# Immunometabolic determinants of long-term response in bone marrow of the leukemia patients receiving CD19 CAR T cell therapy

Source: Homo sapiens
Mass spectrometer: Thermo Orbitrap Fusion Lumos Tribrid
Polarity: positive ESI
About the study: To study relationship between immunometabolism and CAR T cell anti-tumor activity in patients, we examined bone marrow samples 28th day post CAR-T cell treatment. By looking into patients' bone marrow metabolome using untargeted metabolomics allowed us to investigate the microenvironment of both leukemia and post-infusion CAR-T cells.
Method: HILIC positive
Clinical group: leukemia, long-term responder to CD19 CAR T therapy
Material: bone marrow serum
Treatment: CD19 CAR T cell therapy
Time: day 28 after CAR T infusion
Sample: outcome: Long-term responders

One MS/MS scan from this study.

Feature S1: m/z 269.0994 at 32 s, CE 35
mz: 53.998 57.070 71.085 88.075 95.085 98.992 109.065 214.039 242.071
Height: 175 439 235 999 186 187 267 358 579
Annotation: Composition C17H17OS+; not identified further. A better scan would help confirm this. Some main peaks are unassigned, so the spectrum may be mixed.
